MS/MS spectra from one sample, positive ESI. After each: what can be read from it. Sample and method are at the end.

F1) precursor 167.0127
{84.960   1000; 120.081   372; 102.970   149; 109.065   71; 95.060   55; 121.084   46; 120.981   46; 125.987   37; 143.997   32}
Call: Probably not a sample metabolite as such: calcium adduct ion, CaC5H7N2O2+. RT = 1.0 min

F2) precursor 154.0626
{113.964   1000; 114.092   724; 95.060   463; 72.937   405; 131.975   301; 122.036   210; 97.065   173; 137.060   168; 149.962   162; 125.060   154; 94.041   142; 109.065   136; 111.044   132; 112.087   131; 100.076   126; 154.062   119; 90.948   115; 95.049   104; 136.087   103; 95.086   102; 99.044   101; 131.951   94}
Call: Losses from the precursor: CH4O to 122.036, C2H4O2 to 94.041. Small ions: 137.060 C8H9O2+, 125.060 C7H9O2+, 111.044 C6H7O2+, 109.065 C7H9O+, 99.044 C5H7O2+, 97.065 C6H9O+, 95.060 C5H7N2+, 95.049 C6H7O+. RT = 1.0 min

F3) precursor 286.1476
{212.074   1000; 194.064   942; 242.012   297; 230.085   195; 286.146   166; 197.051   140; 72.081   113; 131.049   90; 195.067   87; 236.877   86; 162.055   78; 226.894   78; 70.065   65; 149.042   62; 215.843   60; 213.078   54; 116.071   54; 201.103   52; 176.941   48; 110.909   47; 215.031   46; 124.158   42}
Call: Ion C14H24NO3S+, likely [M+H]+ of C14H23NO3S; structure open. RT = 1.2 min.
Peaks:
- m/z 70.065 C4H8N+
- m/z 72.081 C4H10N+
- m/z 116.071 C5H10NO2+
- m/z 131.049 C9H7O+
- m/z 149.042 C9H9S+
- m/z 197.051 C9H11NO2S+•
- m/z 212.074 C10H14NO2S+ loss of C4H10O
- m/z 230.085 C10H16NO3S+ loss of C4H8
- m/z 286.146 C14H24NO3S+ precursor

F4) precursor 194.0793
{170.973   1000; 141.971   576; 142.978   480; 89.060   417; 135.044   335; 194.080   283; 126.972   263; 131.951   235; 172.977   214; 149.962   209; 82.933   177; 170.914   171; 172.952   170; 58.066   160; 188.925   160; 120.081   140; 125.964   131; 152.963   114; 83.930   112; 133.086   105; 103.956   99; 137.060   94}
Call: Tentative composition C8H13NNaO3+. Another ion of the same compound would help confirm this. Some main peaks are unassigned, so the spectrum may be mixed. RT = 1.3 min

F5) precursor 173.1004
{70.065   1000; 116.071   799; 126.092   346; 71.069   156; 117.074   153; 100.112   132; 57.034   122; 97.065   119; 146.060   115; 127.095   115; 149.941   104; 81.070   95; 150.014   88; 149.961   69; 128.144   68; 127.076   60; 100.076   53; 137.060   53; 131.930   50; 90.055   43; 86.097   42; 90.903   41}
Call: Ion C8H14NO3+, likely [M+H]+ of C8H13NO3; structure open. The selected precursor is its M+1 isotope peak. RT = 1.3 min

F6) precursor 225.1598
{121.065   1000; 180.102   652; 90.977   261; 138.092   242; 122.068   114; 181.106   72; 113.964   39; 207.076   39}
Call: Ion C12H21N2O2+, likely [M+NH4]+ of C12H17NO2; structure open. Likely class: Phenols. RT = 1.9 min.
Peaks:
- m/z 121.065 C8H9O+
- m/z 138.092 C8H12NO+ loss of C4H9NO
- m/z 180.102 C10H14NO2+ loss of C2H7N

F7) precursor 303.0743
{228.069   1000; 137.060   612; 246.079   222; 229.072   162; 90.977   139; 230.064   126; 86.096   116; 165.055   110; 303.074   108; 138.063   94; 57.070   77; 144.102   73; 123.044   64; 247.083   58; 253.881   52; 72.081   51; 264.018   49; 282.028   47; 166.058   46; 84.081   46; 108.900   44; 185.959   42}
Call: Ion formula C13H16KN2O4+; adduct and structure open. Another ion of the same compound would help confirm this. RT = 2.0 min

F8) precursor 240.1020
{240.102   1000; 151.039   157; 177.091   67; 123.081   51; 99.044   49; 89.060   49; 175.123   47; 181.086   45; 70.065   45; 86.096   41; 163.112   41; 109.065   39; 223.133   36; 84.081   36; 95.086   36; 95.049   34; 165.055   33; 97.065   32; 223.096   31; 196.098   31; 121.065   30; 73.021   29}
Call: Small ions: 121.065 C8H9O+, 95.049 C6H7O+, 89.060 C4H9O2+, 86.096 C5H12N+, 84.081 C5H10N+, 70.065 C4H8N+. Often a marker: 89.060 (polyethylene glycol unit), 86.096 (leucine or isoleucine immonium), 84.081 (lysine or pipecolate immonium); isomers are possible. RT = 2.2 min

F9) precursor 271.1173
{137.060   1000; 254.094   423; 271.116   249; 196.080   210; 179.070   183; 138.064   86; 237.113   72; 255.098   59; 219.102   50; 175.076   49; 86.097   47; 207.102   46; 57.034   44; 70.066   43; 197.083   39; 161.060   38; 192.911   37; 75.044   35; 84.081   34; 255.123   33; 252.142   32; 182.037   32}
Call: Ion C13H19O6+, likely [M+H]+ of C13H18O6; structure open. This scan alone may not settle the call. RT = 2.5 min.
Peaks:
- m/z 57.034 C3H5O+
- m/z 137.060 C8H9O2+
- m/z 175.076 C11H11O2+ loss of C2H8O4
- m/z 179.070 C10H11O3+ loss of C3H8O3
- m/z 207.102 C12H15O3+ loss of CH2O2 + H2O
- m/z 271.116 C13H19O6+ precursor

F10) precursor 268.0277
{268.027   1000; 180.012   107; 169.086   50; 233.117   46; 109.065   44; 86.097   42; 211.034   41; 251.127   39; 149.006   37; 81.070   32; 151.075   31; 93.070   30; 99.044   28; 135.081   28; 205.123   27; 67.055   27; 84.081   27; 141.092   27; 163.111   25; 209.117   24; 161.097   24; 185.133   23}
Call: Small ions: 109.065 C7H9O+, 99.044 C5H7O2+, 93.070 C7H9+, 67.055 C5H7+. RT = 2.5 min

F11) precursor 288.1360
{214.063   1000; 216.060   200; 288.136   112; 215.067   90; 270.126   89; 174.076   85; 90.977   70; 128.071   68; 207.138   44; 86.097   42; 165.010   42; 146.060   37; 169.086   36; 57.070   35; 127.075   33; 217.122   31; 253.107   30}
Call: Tentatively N,O-Didesvenlafaxine, CNCC(c1ccc(O)cc1)C1(O)CCCCC1 or a related isomer (C15H23NO2, [M+K]+). Another ion of the same compound would help confirm this. RT = 2.6 min.
Peaks:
- m/z 86.097 C5H12N+
- m/z 128.071 C6H10NO2+
- m/z 207.138 C13H19O2+ loss of C2H4KN
- m/z 214.063 C11H13KNO+ loss of C4H10O
- m/z 270.126 C15H21KNO+ loss of H2O
- m/z 288.136 C15H23KNO2+ precursor

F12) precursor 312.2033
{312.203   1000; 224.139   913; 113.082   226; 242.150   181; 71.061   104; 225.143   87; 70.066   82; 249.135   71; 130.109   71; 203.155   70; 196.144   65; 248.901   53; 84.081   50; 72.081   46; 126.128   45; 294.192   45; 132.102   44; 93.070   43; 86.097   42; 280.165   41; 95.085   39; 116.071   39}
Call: Tentative formulas, best first: C14H26N5O3+, score 0.87. If right, neutral C14H25N5O3, [M+H]+. If C14H26N5O3+: peaks explained: 294.192 C14H24N5O2+, 249.135 C12H17N4O2+, 242.150 C11H20N3O3+, 224.139 C11H18N3O2+, 203.155 C13H19N2+, 196.144 C10H18N3O+, 132.102 C6H14NO2+, 126.128 C8H16N+, 116.071 C5H10NO2+, 113.082 C4H9N4+, 95.085 C7H11+, 93.070 C7H9+, 86.097 C5H12N+, 84.081 C5H10N+, 72.081 C4H10N+, 71.061 C3H7N2+, 70.066 C4H8N+. RT = 2.6 min

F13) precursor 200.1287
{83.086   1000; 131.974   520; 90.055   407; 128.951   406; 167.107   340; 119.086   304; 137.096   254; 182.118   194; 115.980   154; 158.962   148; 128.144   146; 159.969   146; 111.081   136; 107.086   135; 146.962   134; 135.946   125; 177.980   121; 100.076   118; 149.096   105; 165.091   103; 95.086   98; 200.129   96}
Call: Tentative composition C10H18NO3+. RT = 2.7 min.
Peaks:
- m/z 83.086 C6H11+
- m/z 90.055 C3H8NO2+
- m/z 95.086 C7H11+
- m/z 100.076 C5H10NO+
- m/z 107.086 C8H11+ loss of C2H7NO3
- m/z 111.081 C7H11O+ loss of C3H7NO2
- m/z 119.086 C9H11+ loss of CH7NO3
- m/z 128.144 C8H18N+ loss of C2O3
- m/z 137.096 C9H13O+ loss of CH5NO2
- m/z 165.091 C10H13O2+ loss of H2O + NH3
- m/z 182.118 C10H16NO2+ loss of H2O
- m/z 200.129 C10H18NO3+ precursor
Chance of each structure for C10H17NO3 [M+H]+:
- 3-(cyclohexanecarbonylamino)propanoic acid, O=C(O)CCNC(=O)C1CCCCC1 10%
- 2-(cyclohexanecarbonylamino)propanoic acid, CC(NC(=O)C1CCCCC1)C(=O)O 3%
- not listed 87%

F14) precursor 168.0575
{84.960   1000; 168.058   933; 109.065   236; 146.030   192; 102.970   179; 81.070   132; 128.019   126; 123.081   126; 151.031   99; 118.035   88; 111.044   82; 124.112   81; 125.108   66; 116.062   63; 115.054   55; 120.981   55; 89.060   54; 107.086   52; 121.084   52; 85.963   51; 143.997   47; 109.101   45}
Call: Ion formula C9H11ClN+; adduct and structure open. Possibly formed in the source. Some main peaks are unassigned, so the spectrum may be mixed. RT = 3.0 min

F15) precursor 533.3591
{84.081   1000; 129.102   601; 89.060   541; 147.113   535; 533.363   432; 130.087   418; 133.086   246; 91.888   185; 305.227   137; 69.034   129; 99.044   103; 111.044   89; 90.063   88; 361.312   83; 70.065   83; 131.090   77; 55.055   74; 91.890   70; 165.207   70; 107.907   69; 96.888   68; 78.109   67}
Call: Ion C30H49N2O6+, likely [M+H]+ of C30H48N2O6; structure open. RT = 3.1 min.
Peaks:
- m/z 55.055 C4H7+
- m/z 69.034 C4H5O+
- m/z 70.065 C4H8N+
- m/z 84.081 C5H10N+
- m/z 99.044 C5H7O2+
- m/z 111.044 C6H7O2+
- m/z 129.102 C6H13N2O+
- m/z 130.087 C6H12NO2+
- m/z 147.113 C6H15N2O2+
- m/z 361.312 C24H41O2+
- m/z 533.363 C30H49N2O6+ precursor
Chance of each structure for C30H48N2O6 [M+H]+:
- CC(CCC(=O)NC(CCCCN)C(=O)O)C1CCC2C3C(=O)CC4CC(O)CCC4(C)C3CC(=O)C12C (in silico) 13%
- not listed 87%

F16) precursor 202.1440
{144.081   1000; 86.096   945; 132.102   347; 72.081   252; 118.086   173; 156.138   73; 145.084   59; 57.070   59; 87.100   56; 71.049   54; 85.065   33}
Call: Ion C10H20NO3+, likely [M+H]+ of C10H19NO3; structure open. RT = 3.1 min.
Peaks:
- m/z 57.070 C4H9+
- m/z 71.049 C4H7O+
- m/z 72.081 C4H10N+
- m/z 86.096 C5H12N+
- m/z 118.086 C5H12NO2+ loss of C5H8O
- m/z 132.102 C6H14NO2+ loss of C4H6O
- m/z 156.138 C9H18NO+ loss of CH2O2

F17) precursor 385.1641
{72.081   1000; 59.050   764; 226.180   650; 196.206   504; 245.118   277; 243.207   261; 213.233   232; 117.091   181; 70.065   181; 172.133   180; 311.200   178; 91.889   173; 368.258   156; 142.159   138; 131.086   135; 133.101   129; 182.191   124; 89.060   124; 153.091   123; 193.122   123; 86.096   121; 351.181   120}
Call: Small ions: 172.133 C9H18NO2+, 142.159 C9H20N+, 133.101 C10H13+, 131.086 C10H11+, 117.091 C6H13O2+, 89.060 C4H9O2+, 86.096 C5H12N+, 72.081 C4H10N+, 70.065 C4H8N+, 59.050 C3H7O+. Often a marker: 70.065 (proline immonium); isomers are possible. RT = 3.4 min

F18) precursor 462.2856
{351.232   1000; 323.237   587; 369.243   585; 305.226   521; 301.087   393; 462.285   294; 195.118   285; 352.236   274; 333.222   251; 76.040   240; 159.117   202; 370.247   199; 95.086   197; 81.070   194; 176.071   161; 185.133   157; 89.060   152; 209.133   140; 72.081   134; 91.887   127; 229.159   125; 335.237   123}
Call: Ion C26H40NO6+, likely [M+H]+ of C26H39NO6; structure open. RT = 3.5 min.
Peaks:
- m/z 72.081 C4H10N+
- m/z 76.040 C2H6NO2+
- m/z 81.070 C6H9+
- m/z 95.086 C7H11+
- m/z 159.117 C12H15+
- m/z 176.071 C10H10NO2+
- m/z 185.133 C14H17+
- m/z 195.118 C15H15+
- m/z 209.133 C16H17+
- m/z 229.159 C16H21O+
- m/z 305.226 C23H29+
- m/z 323.237 C23H31O+
- m/z 333.222 C24H29O+
- m/z 335.237 C24H31O+
- m/z 351.232 C24H31O2+
- m/z 369.243 C24H33O3+ loss of C2H7NO3
- m/z 462.285 C26H40NO6+ precursor
Chance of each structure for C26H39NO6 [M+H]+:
- CC(CCC(=O)NCC(=O)O)C1CCC2C3C(=O)CC4CC(O)CCC4(C)C3CC(=O)C12C (in silico) 19%
- not listed 81%

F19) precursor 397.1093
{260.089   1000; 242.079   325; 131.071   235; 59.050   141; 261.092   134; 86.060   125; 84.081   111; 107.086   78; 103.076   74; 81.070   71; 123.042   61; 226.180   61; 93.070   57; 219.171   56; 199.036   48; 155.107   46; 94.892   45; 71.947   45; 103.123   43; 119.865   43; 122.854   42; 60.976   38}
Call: Small ions: 131.071 C6H11O3+, 107.086 C8H11+, 103.076 C5H11O2+, 93.070 C7H9+, 86.060 C4H8NO+, 84.081 C5H10N+, 81.070 C6H9+, 59.050 C3H7O+. RT = 3.5 min

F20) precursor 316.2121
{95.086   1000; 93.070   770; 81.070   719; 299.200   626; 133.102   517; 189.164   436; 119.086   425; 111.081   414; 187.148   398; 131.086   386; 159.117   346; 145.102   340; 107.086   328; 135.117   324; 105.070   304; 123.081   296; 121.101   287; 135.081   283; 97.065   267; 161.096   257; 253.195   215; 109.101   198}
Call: Tentative composition C16H30NO5+. RT = 3.6 min.
Peaks:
- m/z 81.070 C6H9+
- m/z 93.070 C7H9+
- m/z 95.086 C7H11+
- m/z 97.065 C6H9O+
- m/z 105.070 C8H9+
- m/z 107.086 C8H11+
- m/z 109.101 C8H13+
- m/z 111.081 C7H11O+
- m/z 119.086 C9H11+
- m/z 121.101 C9H13+
- m/z 123.081 C8H11O+
- m/z 131.086 C10H11+
- m/z 133.102 C10H13+
- m/z 135.081 C9H11O+
- m/z 135.117 C10H15+
- m/z 145.102 C11H13+
- m/z 159.117 C12H15+
- m/z 161.096 C11H13O+
- m/z 187.148 C14H19+
- m/z 189.164 C14H21+
Chance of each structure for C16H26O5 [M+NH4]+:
- Artemether, COC1OC2OC3(C)CCC4C(C)CCC(C1C)C24OO3 11%
- not listed 89%

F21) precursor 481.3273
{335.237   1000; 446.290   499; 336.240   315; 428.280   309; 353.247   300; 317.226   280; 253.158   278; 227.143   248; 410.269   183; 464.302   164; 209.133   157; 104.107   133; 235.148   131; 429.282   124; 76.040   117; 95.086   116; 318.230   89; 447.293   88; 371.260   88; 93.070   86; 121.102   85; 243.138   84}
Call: [M+NH4]+ of C26H41NO6; best candidate, uncertain: 7-oxo-glycodeoxycholate, CC(CCC(=O)NCC(=O)O)C1CCC2C3C(=O)CC4CC(O)CCC4(C)C3CC(O)C12C. RT = 3.7 min.
Peaks:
- m/z 76.040 C2H6NO2+
- m/z 93.070 C7H9+
- m/z 95.086 C7H11+
- m/z 104.107 C5H14NO+
- m/z 121.102 C9H13+
- m/z 209.133 C16H17+
- m/z 227.143 C16H19O+
- m/z 235.148 C18H19+
- m/z 243.138 C16H19O2+
- m/z 253.158 C18H21O+
- m/z 317.226 C24H29+
- m/z 335.237 C24H31O+
- m/z 353.247 C24H33O2+
- m/z 371.260 C24H35O3+
- m/z 410.269 C26H36NO3+ loss of H9NO3
- m/z 428.280 C26H38NO4+ loss of 2 H2O + NH3
- m/z 446.290 C26H40NO5+ loss of H2O + NH3
- m/z 464.302 C26H42NO6+ loss of NH3
Chance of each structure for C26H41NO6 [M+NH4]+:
- 7-oxo-glycodeoxycholate, CC(CCC(=O)NCC(=O)O)C1CCC2C3C(=O)CC4CC(O)CCC4(C)C3CC(O)C12C 57%
- not listed 43%

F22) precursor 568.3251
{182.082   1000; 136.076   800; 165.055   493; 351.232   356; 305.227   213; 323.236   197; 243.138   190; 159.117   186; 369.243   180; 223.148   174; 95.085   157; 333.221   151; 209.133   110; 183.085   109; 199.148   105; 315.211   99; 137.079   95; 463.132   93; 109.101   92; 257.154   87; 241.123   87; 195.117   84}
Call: Tentative composition C33H46NO7+. RT = 3.8 min.
Peaks:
- m/z 95.085 C7H11+
- m/z 109.101 C8H13+
- m/z 136.076 C8H10NO+
- m/z 159.117 C12H15+
- m/z 165.055 C9H9O3+
- m/z 182.082 C9H12NO3+
- m/z 195.117 C15H15+
- m/z 199.148 C15H19+
- m/z 209.133 C16H17+
- m/z 223.148 C17H19+
- m/z 241.123 C16H17O2+
- m/z 243.138 C16H19O2+
- m/z 257.154 C17H21O2+
- m/z 305.227 C23H29+
- m/z 315.211 C24H27+
- m/z 333.221 C24H29O+
- m/z 351.232 C24H31O2+
- m/z 369.243 C24H33O3+

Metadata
Source: Homo sapiens
MS platform: Q Exactive
Method: positive mode, Q Exactive
Clinical group: schizophrenia
Material: stool
Dataset: Schizophrenia and aging study
